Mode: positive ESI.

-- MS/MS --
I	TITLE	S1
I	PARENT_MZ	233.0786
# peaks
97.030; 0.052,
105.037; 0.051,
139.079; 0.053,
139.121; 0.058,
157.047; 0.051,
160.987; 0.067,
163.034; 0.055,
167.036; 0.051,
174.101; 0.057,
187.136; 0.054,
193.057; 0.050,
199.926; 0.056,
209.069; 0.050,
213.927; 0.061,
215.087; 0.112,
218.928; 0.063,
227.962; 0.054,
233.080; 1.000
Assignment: Ion formula probably C11H14NaO4+. This ion alone may not settle the call. Retention time: 49 s.

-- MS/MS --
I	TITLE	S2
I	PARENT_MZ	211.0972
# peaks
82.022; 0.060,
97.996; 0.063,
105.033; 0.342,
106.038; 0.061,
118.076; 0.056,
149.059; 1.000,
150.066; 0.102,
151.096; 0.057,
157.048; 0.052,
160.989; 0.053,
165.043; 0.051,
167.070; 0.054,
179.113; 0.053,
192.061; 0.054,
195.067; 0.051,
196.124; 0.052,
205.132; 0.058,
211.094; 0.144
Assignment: Tentatively 2-(2-Hydroxyethoxy)ethyl benzoate, O=C(OCCOCCO)c1ccccc1 (C11H14O4, [M+H]+). Retention time: 50 s.
Fragment ions: 167.070: C9H11O3+ (loss of C2H4O); 149.059: C9H9O2+ (loss of C2H6O2); 105.033: C7H5O+
Candidates for C11H14O4 [M+H]+, with the chance of each: 2-(2-Hydroxyethoxy)ethyl benzoate, O=C(OCCOCCO)c1ccccc1, p=0.69; none of these, p=0.31

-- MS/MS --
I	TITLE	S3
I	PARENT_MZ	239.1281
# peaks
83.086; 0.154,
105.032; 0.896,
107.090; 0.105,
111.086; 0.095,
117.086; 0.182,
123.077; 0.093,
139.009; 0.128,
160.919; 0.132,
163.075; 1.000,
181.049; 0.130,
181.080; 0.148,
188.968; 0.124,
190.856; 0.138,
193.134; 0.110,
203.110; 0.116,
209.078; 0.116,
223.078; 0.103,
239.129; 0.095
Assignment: Ion C13H19O4+, likely [M+H]+ of C13H18O4; structure open. Likely class: Benzene and substituted derivatives. Retention time: 50 s.
Fragment ions: 239.129: precursor; 181.049: C9H9O4+ (loss of C4H10); 163.075: C10H11O2+ (loss of C3H8O2); 105.032: C7H5O+; 83.086: C6H11+
Candidates for C13H18O4 [M+H]+, with the chance of each: 1-(2-hydroxypropoxy)propan-2-yl benzoate, CC(O)COCC(C)OC(=O)c1ccccc1, p=0.38; none of these, p=0.62

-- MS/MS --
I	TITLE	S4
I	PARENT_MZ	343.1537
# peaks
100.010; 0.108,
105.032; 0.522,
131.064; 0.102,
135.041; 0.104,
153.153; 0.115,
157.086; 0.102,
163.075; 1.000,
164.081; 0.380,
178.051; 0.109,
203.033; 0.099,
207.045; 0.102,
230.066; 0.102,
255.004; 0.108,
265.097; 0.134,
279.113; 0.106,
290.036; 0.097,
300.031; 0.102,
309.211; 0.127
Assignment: [M+H]+ of C20H22O5; probably Di(propylene glycol) dibenzoate, CC(COCC(C)OC(=O)c1ccccc1)OC(=O)c1ccccc1 or a near isomer. Much of the strong signal is not assigned to this ion. Retention time: 50 s.

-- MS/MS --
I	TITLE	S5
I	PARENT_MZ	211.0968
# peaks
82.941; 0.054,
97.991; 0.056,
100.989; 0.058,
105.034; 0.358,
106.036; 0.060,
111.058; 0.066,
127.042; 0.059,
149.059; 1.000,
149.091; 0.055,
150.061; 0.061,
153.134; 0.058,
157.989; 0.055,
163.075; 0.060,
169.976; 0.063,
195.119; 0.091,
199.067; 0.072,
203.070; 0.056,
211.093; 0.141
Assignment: Ion C11H15O4+, likely [M+H]+ of C11H14O4; structure open. Retention time: 52 s.
Fragment ions: 163.075: C10H11O2+ (loss of CH4O2); 149.059: C9H9O2+ (loss of C2H6O2); 105.034: C7H5O+
Candidates for C11H14O4 [M+H]+, with the chance of each: 2-(2-Hydroxyethoxy)ethyl benzoate, O=C(OCCOCCO)c1ccccc1, p=0.39; none of these, p=0.61

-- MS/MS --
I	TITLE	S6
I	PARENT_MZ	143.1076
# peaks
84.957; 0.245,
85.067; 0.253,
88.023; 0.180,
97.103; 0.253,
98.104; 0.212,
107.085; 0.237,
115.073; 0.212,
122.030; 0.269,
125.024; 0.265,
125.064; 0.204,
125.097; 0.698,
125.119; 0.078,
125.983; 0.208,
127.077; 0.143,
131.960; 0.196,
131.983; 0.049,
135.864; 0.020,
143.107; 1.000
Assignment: The ion is C8H15O2+. Retention time: 55 s.

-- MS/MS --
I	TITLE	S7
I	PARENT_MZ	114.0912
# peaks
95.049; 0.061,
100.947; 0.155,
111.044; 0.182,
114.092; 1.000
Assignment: Ion formula probably C6H12NO+. Retention time: 55 s.

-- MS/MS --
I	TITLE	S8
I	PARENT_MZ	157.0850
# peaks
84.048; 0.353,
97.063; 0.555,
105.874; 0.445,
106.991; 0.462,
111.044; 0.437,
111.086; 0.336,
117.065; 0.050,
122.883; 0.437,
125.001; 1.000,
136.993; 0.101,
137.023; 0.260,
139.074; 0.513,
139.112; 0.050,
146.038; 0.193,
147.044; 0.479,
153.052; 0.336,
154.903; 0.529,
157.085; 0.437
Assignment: Ion formula probably C6H14NaO3+. This ion alone may not settle the call. Much of the strong signal is not assigned to this ion. Retention time: 57 s.

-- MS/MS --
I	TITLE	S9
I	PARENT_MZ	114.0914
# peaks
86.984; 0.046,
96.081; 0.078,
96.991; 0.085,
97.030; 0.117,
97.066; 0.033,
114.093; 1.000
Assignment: Ion C6H12NO+, likely [M+H]+ of C6H11NO; structure open. Retention time: 58 s.

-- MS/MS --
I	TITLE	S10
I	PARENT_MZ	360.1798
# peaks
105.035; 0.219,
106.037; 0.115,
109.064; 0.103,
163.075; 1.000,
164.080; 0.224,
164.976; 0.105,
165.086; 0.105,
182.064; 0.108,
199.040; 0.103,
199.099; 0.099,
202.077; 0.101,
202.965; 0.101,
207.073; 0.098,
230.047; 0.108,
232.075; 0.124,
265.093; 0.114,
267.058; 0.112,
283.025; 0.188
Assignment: Ion C20H26NO5+, likely [M+H]+ of C20H25NO5; structure open. A better scan would help confirm this. Retention time: 59 s.
Fragment ions: 230.047: C12H8NO4+; 199.040: C12H7O3+; 163.075: C10H11O2+; 109.064: C7H9O+; 105.035: C7H5O+

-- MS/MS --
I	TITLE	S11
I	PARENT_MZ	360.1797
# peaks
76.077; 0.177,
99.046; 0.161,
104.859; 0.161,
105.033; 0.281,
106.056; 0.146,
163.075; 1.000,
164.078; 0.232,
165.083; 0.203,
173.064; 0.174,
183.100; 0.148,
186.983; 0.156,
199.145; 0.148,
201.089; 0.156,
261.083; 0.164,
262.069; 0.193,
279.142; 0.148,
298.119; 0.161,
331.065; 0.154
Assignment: Ion formula probably C20H26NO5+. A better scan would help confirm this. Much of the strong signal is not assigned to this ion. Retention time: 59 s.

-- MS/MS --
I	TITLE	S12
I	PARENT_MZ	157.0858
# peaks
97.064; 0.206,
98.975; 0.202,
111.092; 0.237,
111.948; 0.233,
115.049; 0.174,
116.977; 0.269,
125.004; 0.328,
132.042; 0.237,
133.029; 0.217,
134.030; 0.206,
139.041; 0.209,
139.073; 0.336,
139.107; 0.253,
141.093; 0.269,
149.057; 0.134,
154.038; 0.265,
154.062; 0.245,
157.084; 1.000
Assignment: Neutral losses: C2H4O2 to 97.064. Low-mass fragments fit 111.092 C6H11N2+. Retention time: 60 s.

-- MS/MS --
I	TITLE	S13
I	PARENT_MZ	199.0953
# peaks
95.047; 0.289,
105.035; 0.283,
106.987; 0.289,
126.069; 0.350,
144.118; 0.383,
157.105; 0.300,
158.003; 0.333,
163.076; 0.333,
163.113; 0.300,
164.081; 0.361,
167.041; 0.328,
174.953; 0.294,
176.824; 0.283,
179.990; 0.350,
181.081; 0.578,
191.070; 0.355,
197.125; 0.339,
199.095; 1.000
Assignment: Ion formula probably C10H15O4+. A better scan would help confirm this. Much of the strong signal is not assigned to this ion. Retention time: 60 s.

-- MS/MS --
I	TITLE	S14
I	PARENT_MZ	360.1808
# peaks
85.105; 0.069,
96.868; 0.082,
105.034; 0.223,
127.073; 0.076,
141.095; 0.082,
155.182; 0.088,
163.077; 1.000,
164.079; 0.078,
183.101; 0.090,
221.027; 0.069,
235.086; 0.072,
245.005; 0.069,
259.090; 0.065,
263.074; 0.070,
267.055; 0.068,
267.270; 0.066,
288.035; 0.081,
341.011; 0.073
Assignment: Ion formula probably C20H26NO5+. Retention time: 61 s.
Fragment ions: 183.101: C10H15O3+; 163.077: C10H11O2+; 105.034: C7H5O+

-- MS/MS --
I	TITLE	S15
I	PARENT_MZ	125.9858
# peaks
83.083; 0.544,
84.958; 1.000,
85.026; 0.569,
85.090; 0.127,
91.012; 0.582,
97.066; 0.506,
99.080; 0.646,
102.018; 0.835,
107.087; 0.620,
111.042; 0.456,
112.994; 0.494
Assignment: No annotation. Retention time: 61 s.

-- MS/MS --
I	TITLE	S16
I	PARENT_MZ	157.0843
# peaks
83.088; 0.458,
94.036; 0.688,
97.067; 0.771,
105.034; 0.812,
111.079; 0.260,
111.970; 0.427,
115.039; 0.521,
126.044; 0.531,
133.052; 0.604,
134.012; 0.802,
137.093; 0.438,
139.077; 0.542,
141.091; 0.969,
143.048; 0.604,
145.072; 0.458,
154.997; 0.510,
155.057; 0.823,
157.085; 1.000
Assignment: The ion is C6H14NaO3+. This ion alone may not settle the call. Much of the strong signal is not assigned to this ion. Retention time: 62 s.

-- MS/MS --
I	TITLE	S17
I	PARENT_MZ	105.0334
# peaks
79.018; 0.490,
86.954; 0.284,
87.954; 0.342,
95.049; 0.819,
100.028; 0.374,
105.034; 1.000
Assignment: Ion formula probably C7H5O+. A better scan would help confirm this. Retention time: 65 s.

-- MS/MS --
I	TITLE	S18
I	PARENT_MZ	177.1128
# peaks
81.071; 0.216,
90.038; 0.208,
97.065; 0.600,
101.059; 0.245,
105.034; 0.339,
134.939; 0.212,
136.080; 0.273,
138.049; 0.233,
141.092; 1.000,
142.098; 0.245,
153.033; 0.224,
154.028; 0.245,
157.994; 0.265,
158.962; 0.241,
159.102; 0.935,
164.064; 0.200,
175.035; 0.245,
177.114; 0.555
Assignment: Ion C8H17O4+, likely [M+H]+ of C8H16O4; structure open. Retention time: 65 s.

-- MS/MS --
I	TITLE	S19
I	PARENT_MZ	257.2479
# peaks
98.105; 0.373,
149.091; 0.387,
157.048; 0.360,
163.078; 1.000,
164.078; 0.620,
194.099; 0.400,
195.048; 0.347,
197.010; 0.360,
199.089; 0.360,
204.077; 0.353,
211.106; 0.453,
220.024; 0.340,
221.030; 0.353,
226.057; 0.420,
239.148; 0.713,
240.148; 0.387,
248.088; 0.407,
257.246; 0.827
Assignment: Ion formula probably C16H33O2+. A better scan would help confirm this. Much of the strong signal is not assigned to this ion. Retention time: 65 s.

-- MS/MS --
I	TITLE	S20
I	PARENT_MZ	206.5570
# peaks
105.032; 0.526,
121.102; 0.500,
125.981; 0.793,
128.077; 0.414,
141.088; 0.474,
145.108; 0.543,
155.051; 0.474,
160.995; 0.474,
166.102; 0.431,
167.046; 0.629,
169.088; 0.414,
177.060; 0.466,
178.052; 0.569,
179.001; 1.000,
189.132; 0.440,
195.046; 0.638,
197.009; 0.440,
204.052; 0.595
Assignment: Unassigned. Retention time: 66 s.

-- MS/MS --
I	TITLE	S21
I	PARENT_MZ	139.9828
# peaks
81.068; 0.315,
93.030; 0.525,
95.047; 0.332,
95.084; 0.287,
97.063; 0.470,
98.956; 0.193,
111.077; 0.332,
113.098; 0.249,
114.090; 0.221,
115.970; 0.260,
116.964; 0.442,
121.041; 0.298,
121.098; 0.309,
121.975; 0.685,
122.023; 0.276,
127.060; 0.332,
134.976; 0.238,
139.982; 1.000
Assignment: Likely inorganic or metal-containing ion. A better scan would help confirm this. Retention time: 66 s.

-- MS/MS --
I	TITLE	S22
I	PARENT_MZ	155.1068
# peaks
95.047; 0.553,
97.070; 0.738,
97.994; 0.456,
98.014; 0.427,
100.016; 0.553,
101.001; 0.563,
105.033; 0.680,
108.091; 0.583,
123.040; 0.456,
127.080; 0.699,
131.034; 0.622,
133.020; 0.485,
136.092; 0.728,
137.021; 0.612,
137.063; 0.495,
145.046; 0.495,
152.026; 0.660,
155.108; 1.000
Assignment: Ion formula probably C9H15O2+. Much of the strong signal is not assigned to this ion. Retention time: 67 s.

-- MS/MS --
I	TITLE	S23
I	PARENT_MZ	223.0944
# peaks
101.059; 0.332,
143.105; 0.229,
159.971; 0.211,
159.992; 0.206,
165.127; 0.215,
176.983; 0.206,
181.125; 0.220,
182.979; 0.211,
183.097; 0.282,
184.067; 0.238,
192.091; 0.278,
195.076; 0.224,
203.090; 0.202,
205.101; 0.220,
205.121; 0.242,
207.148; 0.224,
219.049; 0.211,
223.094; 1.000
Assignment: Ion formula probably C10H16NaO4+. This ion alone may not settle the call. Much of the strong signal is not assigned to this ion. Retention time: 68 s.

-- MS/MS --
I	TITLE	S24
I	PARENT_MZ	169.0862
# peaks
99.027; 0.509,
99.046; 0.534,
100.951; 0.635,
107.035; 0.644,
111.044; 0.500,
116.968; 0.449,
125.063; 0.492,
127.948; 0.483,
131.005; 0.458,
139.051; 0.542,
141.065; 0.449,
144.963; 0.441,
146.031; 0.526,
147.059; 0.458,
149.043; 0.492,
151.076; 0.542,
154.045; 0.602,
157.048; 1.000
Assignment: Ion formula probably C9H13O3+. Much of the strong signal is not assigned to this ion. Retention time: 70 s.

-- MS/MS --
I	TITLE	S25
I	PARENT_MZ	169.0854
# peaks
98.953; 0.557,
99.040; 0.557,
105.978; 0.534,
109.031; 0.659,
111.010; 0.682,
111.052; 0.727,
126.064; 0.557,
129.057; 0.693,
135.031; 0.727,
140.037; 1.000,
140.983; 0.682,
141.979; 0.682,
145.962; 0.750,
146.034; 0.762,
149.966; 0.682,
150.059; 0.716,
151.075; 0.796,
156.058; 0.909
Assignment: Ion formula probably C9H13O3+. A better scan would help confirm this. Much of the strong signal is not assigned to this ion. Retention time: 71 s.

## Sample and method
Source: Homo sapiens
MS platform: maXis (Bruker Daltonics maXis series)
Preparation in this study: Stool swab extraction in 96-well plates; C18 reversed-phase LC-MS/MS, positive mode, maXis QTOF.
Sample: material: human stool
Data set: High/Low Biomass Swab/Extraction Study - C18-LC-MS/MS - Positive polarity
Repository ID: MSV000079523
